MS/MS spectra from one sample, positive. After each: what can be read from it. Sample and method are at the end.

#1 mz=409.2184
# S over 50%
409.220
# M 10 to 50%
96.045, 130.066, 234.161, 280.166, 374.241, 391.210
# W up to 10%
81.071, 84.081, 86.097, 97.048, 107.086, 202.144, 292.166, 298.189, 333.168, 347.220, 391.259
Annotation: Fragments with one fitting formula: 130.066 C9H8N+, 107.086 C8H11+, 96.045 C5H6NO+, 86.097 C5H12N+, 84.081 C5H10N+, 81.071 C6H9+. Commonly read as 130.066 (indole methylene), 86.097 (leucine or isoleucine immonium), 84.081 (lysine or pipecolate immonium), though other structures fit. Eluted at 347 s.

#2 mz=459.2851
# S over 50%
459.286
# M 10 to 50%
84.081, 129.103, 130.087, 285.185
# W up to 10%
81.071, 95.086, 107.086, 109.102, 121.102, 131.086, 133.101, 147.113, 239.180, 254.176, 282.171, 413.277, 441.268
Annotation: Ranked ion formulas (unconfirmed): C26H39N2O5+ (90% of fragment height). The first would be C26H38N2O5 as [M+H]+. Assuming C26H39N2O5+: main product ions: 285.185 C19H25O2+, 282.171 C15H24NO4+, 254.176 C14H24NO3+, 239.180 C18H23+, 147.113 C6H15N2O2+, 133.101 C10H13+, 131.086 C10H11+, 130.087 C6H12NO2+, 129.103 C6H13N2O+, 121.102 C9H13+, 109.102 C8H13+, 107.086 C8H11+, 95.086 C7H11+, 84.081 C5H10N+, 81.071 C6H9+. Eluted at 353 s.

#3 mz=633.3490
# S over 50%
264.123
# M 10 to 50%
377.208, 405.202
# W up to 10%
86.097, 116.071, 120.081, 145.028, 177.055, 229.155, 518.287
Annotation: Fragments with one fitting formula: 116.071 C5H10NO2+, 86.097 C5H12N+. Eluted at 359 s.

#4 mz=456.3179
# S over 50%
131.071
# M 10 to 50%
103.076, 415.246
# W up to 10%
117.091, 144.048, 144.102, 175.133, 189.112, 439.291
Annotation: Likely formula C21H42O9 ([M+NH4]+, ion C21H46NO9+). This scan alone may not settle the call. Estimated probability 0.77. Eluted at 369 s.
Possible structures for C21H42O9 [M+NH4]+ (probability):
- CC(O)COC(C)COC(C)COC(C)COC(C)COC(C)COC(C)C(=O)O (in silico) (0.14)
- CC(O)COC(C)COC(C)COC(C)COC(C)COC(C)COCCC(=O)O (0.03)
- other (0.83)
Peak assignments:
- 103.076 C5H11O2+
- 117.091 C6H13O2+
- 131.071 C6H11O3+
- 189.112 C9H17O4+

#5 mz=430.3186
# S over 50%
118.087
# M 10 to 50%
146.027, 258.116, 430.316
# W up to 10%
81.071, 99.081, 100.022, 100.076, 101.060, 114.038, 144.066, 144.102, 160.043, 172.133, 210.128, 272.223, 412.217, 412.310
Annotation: Fragments with one fitting formula: 118.087 C5H12NO2+. Ranked ion formulas (unconfirmed): C23H44NO6+ (61% of fragment height). Eluted at 371 s.

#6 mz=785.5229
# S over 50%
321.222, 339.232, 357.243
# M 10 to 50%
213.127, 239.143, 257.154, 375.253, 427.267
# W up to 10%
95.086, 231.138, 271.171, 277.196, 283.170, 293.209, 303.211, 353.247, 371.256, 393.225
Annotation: Tentative composition C46H73O10+. Estimated probability 0.77. Eluted at 371 s.
Peak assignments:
- 95.086 C7H11+
- 213.127 C15H17O+
- 231.138 C15H19O2+
- 239.143 C17H19O+
- 257.154 C17H21O2+
- 277.196 C21H25+
- 283.170 C19H23O2+
- 303.211 C23H27+
- 321.222 C23H29O+
- 339.232 C23H31O2+
- 353.247 C24H33O2+
- 357.243 C23H33O3+
- 375.253 C23H35O4+

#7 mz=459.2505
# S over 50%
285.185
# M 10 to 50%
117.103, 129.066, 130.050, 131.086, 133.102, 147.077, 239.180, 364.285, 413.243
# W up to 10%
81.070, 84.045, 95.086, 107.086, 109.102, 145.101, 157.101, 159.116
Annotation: Tentative composition C25H35N2O6+. Estimated probability 0.69. Eluted at 382 s.
Peak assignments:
- 81.070 C6H9+
- 84.045 C4H6NO+
- 95.086 C7H11+
- 107.086 C8H11+
- 109.102 C8H13+
- 117.103 C5H13N2O+
- 129.066 C5H9N2O2+
- 130.050 C5H8NO3+
- 131.086 C10H11+
- 133.102 C10H13+
- 145.101 C11H13+
- 147.077 C5H11N2O3+
- 157.101 C12H13+
- 239.180 C18H23+
- 285.185 C19H25O2+
- 413.243 C24H33N2O4+

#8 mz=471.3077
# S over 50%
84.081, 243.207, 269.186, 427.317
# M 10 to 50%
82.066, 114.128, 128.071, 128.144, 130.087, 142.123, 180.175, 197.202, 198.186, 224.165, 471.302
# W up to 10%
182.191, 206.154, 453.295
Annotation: Likely formula C24H42N2O7 ([M+H]+, ion C24H43N2O7+). This scan alone may not settle the call. Estimated probability 0.73. Eluted at 386 s.
Peak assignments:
- 82.066 C5H8N+
- 84.081 C5H10N+
- 114.128 C7H16N+
- 128.071 C6H10NO2+
- 128.144 C8H18N+
- 130.087 C6H12NO2+
- 142.123 C8H16NO+
- 180.175 C12H22N+
- 182.191 C12H24N+
- 197.202 C12H25N2+
- 198.186 C12H24NO+
- 206.154 C13H20NO+
- 224.165 C13H22NO2+
- 243.207 C13H27N2O2+
- 269.186 C14H25N2O3+
- 427.317 C23H43N2O5+
- 453.295 C24H41N2O6+

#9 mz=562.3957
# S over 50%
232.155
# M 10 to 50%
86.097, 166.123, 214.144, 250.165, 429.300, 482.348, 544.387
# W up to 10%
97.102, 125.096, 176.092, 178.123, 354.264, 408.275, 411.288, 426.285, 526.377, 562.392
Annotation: Likely formula C29H55NO9 ([M+H]+, ion C29H56NO9+). Estimated probability 0.83. Eluted at 387 s.
Peak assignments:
- 86.097 C5H12N+
- 97.102 C7H13+
- 125.096 C8H13O+
- 166.123 C10H16NO+
- 176.092 C7H14NO4+
- 178.123 C11H16NO+
- 214.144 C11H20NO3+
- 232.155 C11H22NO4+
- 250.165 C11H24NO5+
- 354.264 C20H36NO4+
- 429.300 C27H41O4+
- 482.348 C27H48NO6+
- 526.377 C29H52NO7+
- 544.387 C29H54NO8+
- 562.392 C29H56NO9+ precursor

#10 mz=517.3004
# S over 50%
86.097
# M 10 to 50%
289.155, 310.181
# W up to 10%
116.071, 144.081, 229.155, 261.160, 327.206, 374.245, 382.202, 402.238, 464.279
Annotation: Fragments with one fitting formula: 116.071 C5H10NO2+, 86.097 C5H12N+. Commonly read as 86.097 (leucine or isoleucine immonium), though other structures fit. Eluted at 390 s.

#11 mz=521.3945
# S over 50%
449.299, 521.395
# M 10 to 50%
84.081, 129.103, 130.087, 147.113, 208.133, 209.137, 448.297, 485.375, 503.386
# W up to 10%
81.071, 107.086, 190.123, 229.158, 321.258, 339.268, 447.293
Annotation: Tentative composition C30H53N2O5+. This scan alone may not settle the call. Estimated probability 0.75. Eluted at 396 s.
Peak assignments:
- 84.081 C5H10N+
- 129.103 C6H13N2O+
- 130.087 C6H12NO2+
- 147.113 C6H15N2O2+
- 190.123 C12H16NO+
- 208.133 C12H18NO2+
- 485.375 C30H49N2O3+
- 503.386 C30H51N2O4+
- 521.395 C30H53N2O5+ precursor

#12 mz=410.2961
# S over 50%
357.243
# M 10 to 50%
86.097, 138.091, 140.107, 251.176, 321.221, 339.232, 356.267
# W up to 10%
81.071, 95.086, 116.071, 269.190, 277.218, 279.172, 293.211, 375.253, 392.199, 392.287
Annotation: Fragments with one fitting formula: 116.071 C5H10NO2+, 95.086 C7H11+, 86.097 C5H12N+, 81.071 C6H9+. Commonly read as 86.097 (leucine or isoleucine immonium), though other structures fit. Eluted at 400 s.

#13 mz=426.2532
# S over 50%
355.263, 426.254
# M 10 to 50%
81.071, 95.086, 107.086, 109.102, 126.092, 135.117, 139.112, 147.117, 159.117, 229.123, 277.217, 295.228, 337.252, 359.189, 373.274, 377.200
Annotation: Tentative composition C19H40NO7S+. Estimated probability 0.89. Eluted at 428 s.
Peak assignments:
- 81.071 C6H9+
- 95.086 C7H11+
- 107.086 C8H11+
- 109.102 C8H13+
- 135.117 C10H15+
- 139.112 C9H15O+
- 147.117 C11H15+
- 159.117 C12H15+
- 229.123 C15H17O2+
- 277.217 C18H29O2+
- 295.228 C18H31O3+
- 359.189 C18H31O5S+
- 377.200 C18H33O6S+
- 426.254 C19H40NO7S+ precursor

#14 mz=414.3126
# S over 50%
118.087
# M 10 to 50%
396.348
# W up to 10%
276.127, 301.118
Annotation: Fragments with one fitting formula: 118.087 C5H12NO2+. Ranked ion formulas (unconfirmed): C25H40N3O2+ (66% of fragment height). Eluted at 428 s.

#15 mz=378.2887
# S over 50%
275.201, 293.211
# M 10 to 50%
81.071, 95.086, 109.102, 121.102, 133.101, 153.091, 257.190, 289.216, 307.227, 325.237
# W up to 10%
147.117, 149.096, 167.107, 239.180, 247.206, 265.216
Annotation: Fragments with one fitting formula: 149.096 C10H13O+, 147.117 C11H15+, 133.101 C10H13+, 121.102 C9H13+, 109.102 C8H13+, 95.086 C7H11+, 81.071 C6H9+. Eluted at 439 s.

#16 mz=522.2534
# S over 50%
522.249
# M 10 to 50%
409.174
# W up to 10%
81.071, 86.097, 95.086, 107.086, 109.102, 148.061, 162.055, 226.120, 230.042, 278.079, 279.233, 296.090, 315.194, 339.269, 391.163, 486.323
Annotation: Fragments with one fitting formula: 109.102 C8H13+, 107.086 C8H11+, 95.086 C7H11+, 86.097 C5H12N+, 81.071 C6H9+. Eluted at 445 s.

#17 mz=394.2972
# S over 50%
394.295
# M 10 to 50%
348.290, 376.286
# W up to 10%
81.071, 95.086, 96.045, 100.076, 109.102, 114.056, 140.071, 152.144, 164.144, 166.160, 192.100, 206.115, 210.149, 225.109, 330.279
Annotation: Tentative composition C23H40NO4+. Estimated probability 0.79. Eluted at 448 s.
Peak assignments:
- 81.071 C6H9+
- 95.086 C7H11+
- 96.045 C5H6NO+
- 100.076 C5H10NO+
- 109.102 C8H13+
- 114.056 C5H8NO2+
- 140.071 C7H10NO2+
- 152.144 C10H18N+
- 164.144 C11H18N+
- 166.160 C11H20N+
- 210.149 C12H20NO2+
- 330.279 C22H36NO+
- 348.290 C22H38NO2+
- 376.286 C23H38NO3+
- 394.295 C23H40NO4+ precursor

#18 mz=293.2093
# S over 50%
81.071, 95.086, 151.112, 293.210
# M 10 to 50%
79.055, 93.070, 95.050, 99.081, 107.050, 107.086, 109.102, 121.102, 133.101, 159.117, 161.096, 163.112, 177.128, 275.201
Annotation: Fragments with one fitting formula: 109.102 C8H13+, 99.081 C6H11O+, 95.086 C7H11+, 93.070 C7H9+, 81.071 C6H9+, 79.055 C6H7+. Ranked ion formulas (unconfirmed): C16H30NaO3+ (82% of fragment height). Eluted at 471 s.

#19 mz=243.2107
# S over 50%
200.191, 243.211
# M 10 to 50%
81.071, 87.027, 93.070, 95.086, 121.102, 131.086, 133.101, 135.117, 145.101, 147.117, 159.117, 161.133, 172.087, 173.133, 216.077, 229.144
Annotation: Tentative composition C18H27+. Estimated probability 0.88. Eluted at 476 s.
Peak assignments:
- 81.071 C6H9+
- 93.070 C7H9+
- 95.086 C7H11+
- 121.102 C9H13+
- 131.086 C10H11+
- 133.101 C10H13+
- 135.117 C10H15+
- 145.101 C11H13+
- 147.117 C11H15+
- 159.117 C12H15+
- 161.133 C12H17+
- 173.133 C13H17+
- 243.211 C18H27+ precursor

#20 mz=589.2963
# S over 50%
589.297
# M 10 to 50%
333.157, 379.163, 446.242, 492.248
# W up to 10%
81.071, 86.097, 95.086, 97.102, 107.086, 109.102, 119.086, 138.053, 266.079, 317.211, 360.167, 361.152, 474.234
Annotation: Fragments with one fitting formula: 119.086 C9H11+, 109.102 C8H13+, 107.086 C8H11+, 97.102 C7H13+, 95.086 C7H11+, 86.097 C5H12N+, 81.071 C6H9+. Eluted at 481 s.

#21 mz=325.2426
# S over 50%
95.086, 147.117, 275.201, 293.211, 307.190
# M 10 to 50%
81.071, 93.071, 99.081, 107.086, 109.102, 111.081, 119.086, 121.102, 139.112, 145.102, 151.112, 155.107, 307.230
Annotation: Fragments with one fitting formula: 147.117 C11H15+, 121.102 C9H13+, 119.086 C9H11+, 111.081 C7H11O+, 109.102 C8H13+, 107.086 C8H11+, 99.081 C6H11O+, 95.086 C7H11+, 93.071 C7H9+, 81.071 C6H9+. Eluted at 496 s.

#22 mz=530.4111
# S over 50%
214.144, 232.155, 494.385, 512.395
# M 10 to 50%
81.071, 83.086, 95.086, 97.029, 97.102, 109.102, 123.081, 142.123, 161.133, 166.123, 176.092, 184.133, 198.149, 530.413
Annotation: Fragments with one fitting formula: 161.133 C12H17+, 142.123 C8H16NO+, 123.081 C8H11O+, 109.102 C8H13+, 97.102 C7H13+, 97.029 C5H5O2+, 95.086 C7H11+, 83.086 C6H11+, 81.071 C6H9+. Eluted at 505 s.

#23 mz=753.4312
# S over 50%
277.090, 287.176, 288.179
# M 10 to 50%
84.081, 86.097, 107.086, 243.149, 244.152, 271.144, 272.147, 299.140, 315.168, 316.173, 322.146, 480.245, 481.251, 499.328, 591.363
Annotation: Fragments with one fitting formula: 107.086 C8H11+, 86.097 C5H12N+, 84.081 C5H10N+. Commonly read as 86.097 (leucine or isoleucine immonium), 84.081 (lysine or pipecolate immonium), though other structures fit. Eluted at 508 s.

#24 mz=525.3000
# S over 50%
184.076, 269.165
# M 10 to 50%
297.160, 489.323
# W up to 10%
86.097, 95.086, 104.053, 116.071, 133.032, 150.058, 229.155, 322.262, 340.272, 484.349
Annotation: Ranked ion formulas (unconfirmed): C27H45N2O6S+ (86% of fragment height). Assuming C27H45N2O6S+: assigned ions: 269.165 C17H21N2O+, 229.155 C11H21N2O3+, 184.076 C12H10NO+, 150.058 C5H12NO2S+, 116.071 C5H10NO2+. Eluted at 512 s.

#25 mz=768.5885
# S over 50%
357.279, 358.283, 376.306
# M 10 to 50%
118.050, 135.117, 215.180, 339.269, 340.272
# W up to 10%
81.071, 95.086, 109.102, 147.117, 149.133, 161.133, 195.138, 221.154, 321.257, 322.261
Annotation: Tentative composition C48H79O7+. The selected precursor is its M+1 isotope peak. Eluted at 520 s.

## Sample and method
Species: Mus musculus
Acquired on: Q Exactive
Study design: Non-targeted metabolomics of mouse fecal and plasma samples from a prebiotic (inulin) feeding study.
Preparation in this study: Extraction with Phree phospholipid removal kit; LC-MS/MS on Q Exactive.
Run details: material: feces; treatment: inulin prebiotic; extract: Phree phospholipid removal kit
Study: Plasma and Fecal Samples
